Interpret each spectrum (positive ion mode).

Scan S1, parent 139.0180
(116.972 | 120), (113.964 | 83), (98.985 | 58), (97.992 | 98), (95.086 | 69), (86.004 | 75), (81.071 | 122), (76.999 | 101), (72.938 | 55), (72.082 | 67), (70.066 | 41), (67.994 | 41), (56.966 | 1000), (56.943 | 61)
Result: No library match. No formula scored well. It comes off at 14.9 min.

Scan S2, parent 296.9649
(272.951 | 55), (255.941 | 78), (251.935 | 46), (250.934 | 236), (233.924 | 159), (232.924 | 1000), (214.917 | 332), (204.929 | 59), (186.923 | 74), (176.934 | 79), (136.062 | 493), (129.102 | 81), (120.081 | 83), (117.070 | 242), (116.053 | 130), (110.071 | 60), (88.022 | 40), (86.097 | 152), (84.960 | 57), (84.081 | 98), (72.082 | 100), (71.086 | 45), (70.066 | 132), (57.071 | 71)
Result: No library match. No formula scored well. Small ions: 86.097 C5H12N+, 84.081 C5H10N+. It comes off at 14.8 min.

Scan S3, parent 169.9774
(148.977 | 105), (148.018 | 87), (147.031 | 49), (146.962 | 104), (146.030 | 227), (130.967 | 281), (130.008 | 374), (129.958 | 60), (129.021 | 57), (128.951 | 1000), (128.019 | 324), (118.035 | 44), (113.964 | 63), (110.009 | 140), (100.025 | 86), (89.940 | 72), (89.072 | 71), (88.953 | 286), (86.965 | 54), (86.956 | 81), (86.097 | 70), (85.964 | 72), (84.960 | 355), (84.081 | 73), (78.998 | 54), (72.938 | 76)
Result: Likely inorganic or metal-containing ion. Estimated probability 0.80. It comes off at 15.0 min.

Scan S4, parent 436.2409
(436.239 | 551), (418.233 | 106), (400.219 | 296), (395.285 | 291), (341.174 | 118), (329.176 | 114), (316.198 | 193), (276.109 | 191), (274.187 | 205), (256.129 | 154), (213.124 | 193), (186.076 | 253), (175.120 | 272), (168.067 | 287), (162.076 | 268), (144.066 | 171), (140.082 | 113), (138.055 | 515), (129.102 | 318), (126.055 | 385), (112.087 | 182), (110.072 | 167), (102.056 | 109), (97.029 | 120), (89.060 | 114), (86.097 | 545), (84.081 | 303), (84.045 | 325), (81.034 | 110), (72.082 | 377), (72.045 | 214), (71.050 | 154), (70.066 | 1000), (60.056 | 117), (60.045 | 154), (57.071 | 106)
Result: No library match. No formula scored well. Small ions: 162.076 C6H12NO4+, 144.066 C6H10NO3+, 140.082 C6H10N3O+, 138.055 C7H8NO2+, 129.102 C6H13N2O+, 126.055 C6H8NO2+, 112.087 C5H10N3+, 110.072 C5H8N3+, 102.056 C4H8NO2+, 97.029 C5H5O2+, 89.060 C4H9O2+, 86.097 C5H12N+, 84.081 C5H10N+, 84.045 C4H6NO+, 81.034 C5H5O+. It comes off at 14.8 min.

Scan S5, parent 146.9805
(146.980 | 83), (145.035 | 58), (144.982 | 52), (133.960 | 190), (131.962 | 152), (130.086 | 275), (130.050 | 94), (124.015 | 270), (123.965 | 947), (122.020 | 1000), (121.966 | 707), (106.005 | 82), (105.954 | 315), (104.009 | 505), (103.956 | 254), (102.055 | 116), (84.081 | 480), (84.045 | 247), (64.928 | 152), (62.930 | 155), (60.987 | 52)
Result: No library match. No formula scored well. It comes off at 15.0 min.

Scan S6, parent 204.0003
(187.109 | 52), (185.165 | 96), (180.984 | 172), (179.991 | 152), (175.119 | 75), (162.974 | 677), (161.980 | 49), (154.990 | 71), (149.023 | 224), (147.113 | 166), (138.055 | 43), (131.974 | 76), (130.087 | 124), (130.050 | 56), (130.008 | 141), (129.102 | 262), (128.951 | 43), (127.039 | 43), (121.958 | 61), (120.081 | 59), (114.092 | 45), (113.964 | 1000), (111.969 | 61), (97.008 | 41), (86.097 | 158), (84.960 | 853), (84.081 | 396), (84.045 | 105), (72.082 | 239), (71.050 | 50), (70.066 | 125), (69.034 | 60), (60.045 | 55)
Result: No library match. No formula scored well. It comes off at 14.9 min.

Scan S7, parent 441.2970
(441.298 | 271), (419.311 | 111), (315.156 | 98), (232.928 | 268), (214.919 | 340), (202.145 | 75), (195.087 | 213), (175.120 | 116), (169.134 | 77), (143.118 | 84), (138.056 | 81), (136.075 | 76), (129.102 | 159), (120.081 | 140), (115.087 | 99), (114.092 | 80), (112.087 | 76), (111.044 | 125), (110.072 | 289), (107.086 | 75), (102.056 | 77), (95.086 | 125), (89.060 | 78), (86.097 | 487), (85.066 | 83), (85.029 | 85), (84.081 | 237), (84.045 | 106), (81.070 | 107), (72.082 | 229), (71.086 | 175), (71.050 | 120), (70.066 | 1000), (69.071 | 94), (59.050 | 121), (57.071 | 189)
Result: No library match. No formula scored well. Small ions: 169.134 C9H17N2O+, 143.118 C7H15N2O+, 138.056 C7H8NO2+, 129.102 C6H13N2O+, 120.081 C8H10N+, 115.087 C5H11N2O+, 114.092 C6H12NO+, 112.087 C5H10N3+, 111.044 C6H7O2+, 110.072 C5H8N3+, 107.086 C8H11+, 95.086 C7H11+, 89.060 C4H9O2+, 86.097 C5H12N+, 85.029 C4H5O2+, 84.081 C5H10N+, 81.070 C6H9+, 69.071 C5H9+. It comes off at 14.8 min.

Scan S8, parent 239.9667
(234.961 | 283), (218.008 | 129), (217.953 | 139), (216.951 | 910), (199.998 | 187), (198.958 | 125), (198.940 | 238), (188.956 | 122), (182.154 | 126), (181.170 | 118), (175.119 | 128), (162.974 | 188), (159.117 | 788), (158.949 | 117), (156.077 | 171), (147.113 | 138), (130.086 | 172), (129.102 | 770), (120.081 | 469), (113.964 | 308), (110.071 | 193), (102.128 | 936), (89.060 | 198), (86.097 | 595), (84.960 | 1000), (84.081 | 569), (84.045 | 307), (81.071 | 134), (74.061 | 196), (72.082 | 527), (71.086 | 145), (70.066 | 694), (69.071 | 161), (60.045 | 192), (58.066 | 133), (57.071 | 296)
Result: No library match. No formula scored well. It comes off at 15.0 min.

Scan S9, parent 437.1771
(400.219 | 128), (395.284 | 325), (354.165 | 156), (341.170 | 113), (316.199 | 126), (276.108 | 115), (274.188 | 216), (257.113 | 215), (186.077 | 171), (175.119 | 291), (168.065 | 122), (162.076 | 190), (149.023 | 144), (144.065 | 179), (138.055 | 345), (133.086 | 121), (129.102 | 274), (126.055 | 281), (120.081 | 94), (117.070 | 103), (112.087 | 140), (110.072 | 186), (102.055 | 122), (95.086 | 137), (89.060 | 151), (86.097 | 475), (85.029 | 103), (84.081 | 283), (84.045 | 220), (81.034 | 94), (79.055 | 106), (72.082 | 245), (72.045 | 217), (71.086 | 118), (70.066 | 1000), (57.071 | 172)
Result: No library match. No formula scored well. Small ions: 144.065 C6H10NO3+, 138.055 C7H8NO2+, 133.086 C6H13O3+, 129.102 C6H13N2O+, 126.055 C6H8NO2+, 120.081 C8H10N+, 117.070 C9H9+, 112.087 C5H10N3+, 110.072 C5H8N3+, 102.055 C4H8NO2+, 95.086 C7H11+, 89.060 C4H9O2+, 85.029 C4H5O2+, 84.081 C5H10N+, 84.045 C4H6NO+. It comes off at 14.9 min.

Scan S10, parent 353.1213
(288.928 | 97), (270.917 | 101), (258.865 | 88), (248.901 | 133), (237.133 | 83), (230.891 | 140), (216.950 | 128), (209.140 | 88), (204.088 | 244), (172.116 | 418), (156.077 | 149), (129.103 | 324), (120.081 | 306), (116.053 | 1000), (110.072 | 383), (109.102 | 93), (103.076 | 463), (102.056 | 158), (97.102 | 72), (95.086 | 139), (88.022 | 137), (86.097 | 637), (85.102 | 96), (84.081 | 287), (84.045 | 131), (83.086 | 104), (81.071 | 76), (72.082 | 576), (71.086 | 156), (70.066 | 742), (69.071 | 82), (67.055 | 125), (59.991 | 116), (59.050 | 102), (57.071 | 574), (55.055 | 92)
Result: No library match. No formula scored well. Small ions: 156.077 C6H10N3O2+, 129.103 C6H13N2O+, 120.081 C8H10N+, 110.072 C5H8N3+, 109.102 C8H13+, 103.076 C5H11O2+, 102.056 C4H8NO2+, 97.102 C7H13+, 95.086 C7H11+, 86.097 C5H12N+, 84.081 C5H10N+, 84.045 C4H6NO+, 83.086 C6H11+, 69.071 C5H9+. It comes off at 15.0 min.

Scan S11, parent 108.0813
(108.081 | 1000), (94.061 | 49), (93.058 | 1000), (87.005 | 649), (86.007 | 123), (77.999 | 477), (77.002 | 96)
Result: [M+H]+ of C7H9N; probably N-Methylaniline, CNc1ccccc1 or a near isomer. It comes off at 15.0 min.

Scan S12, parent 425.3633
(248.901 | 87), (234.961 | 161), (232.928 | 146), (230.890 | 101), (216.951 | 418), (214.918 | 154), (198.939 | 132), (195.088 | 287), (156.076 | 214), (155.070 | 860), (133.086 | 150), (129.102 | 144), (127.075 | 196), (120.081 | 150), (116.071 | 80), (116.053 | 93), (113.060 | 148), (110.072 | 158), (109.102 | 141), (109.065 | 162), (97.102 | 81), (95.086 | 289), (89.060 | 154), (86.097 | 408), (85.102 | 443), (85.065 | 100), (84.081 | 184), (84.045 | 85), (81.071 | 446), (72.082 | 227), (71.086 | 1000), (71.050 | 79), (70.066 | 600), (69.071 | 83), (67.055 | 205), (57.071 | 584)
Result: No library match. No formula scored well. Small ions: 155.070 C8H11O3+, 133.086 C6H13O3+, 129.102 C6H13N2O+, 127.075 C7H11O2+, 120.081 C8H10N+, 116.071 C5H10NO2+, 113.060 C6H9O2+, 110.072 C5H8N3+, 109.102 C8H13+, 109.065 C7H9O+, 97.102 C7H13+, 95.086 C7H11+, 89.060 C4H9O2+, 86.097 C5H12N+, 85.102 C6H13+, 85.065 C5H9O+, 84.045 C4H6NO+, 81.071 C6H9+. It comes off at 15.0 min.

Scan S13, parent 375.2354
(375.235 | 439) "C15H31N6O5+ precursor", (360.085 | 101), (358.170 | 135), (357.218 | 77), (314.135 | 234), (274.187 | 70) "C11H24N5O3+", (257.114 | 78) "C11H17N2O5+", (248.124 | 257) "C9H18N3O5+", (246.156 | 78) "C9H20N5O3+", (201.124 | 126) "C9H17N2O3+", (191.102 | 110) "C7H15N2O4+", (185.092 | 371) "C8H13N2O3+", (175.119 | 379) "C6H15N4O2+", (173.129 | 95) "C8H17N2O2+", (173.092 | 180) "C7H13N2O3+", (159.065 | 77) "C7H11O4+", (158.093 | 83) "C6H12N3O2+", (157.109 | 74) "C6H13N4O+", (147.113 | 223) "C6H15N2O2+", (140.082 | 76) "C6H10N3O+", (130.086 | 120) "C6H12NO2+", (129.102 | 1000) "C6H13N2O+", (129.066 | 75) "C5H9N2O2+", (128.071 | 396) "C6H10NO2+", (120.081 | 199) "C8H10N+", (116.071 | 73) "C5H10NO2+", (115.087 | 86) "C5H11N2O+", (112.087 | 125) "C5H10N3+", (110.072 | 117) "C5H8N3+", (86.097 | 419) "C5H12N+", (85.029 | 81) "C4H5O2+", (84.081 | 550) "C5H10N+", (84.045 | 199) "C4H6NO+", (72.082 | 231) "C4H10N+", (70.066 | 511) "C4H8N+", (60.056 | 102)
Result: Likely formula C15H30N6O5 ([M+H]+, ion C15H31N6O5+). Estimated probability 0.86. It comes off at 14.8 min.

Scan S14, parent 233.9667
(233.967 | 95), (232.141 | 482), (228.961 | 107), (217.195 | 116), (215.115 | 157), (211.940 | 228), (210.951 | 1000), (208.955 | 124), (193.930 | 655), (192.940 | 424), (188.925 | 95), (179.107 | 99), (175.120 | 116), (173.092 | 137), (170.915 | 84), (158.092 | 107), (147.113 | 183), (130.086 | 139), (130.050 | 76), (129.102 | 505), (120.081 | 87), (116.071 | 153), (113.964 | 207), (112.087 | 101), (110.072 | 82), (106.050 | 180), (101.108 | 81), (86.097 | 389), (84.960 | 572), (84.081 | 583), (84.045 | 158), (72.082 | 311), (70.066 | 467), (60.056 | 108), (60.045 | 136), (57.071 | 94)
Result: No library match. No formula scored well. It comes off at 15.1 min.

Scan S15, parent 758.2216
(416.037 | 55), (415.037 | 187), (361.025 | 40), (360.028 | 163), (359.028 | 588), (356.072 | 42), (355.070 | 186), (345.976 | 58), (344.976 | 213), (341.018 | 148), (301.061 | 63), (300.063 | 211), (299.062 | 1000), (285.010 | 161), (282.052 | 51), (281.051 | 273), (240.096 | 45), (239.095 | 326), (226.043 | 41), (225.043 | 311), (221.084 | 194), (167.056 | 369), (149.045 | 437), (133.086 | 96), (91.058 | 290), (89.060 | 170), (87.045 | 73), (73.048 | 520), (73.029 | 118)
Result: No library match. No formula scored well. Small ions: 149.045 C5H9O5+, 133.086 C6H13O3+, 89.060 C4H9O2+, 87.045 C4H7O2+. It comes off at 15.1 min.

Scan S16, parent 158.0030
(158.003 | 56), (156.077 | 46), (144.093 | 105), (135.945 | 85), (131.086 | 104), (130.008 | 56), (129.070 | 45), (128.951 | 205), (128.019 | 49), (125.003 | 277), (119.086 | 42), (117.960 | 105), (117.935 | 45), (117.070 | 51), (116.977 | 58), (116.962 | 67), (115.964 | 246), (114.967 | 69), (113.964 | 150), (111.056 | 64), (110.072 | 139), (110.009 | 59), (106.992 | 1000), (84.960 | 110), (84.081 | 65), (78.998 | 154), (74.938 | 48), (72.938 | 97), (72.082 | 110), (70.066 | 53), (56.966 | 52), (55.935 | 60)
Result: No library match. No formula scored well. It comes off at 14.9 min.

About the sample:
Organism or sample type: Streptomyces nojiriensis
Acquired on: Q Exactive HF
Material: culture extract
Genome: CP071139
Genotype: wild type
Strain: JCM 3382
Data set: LC-MS/MS analaysis of Streptomyces nojiriensis JCM 3382 for secondary metabolite screening
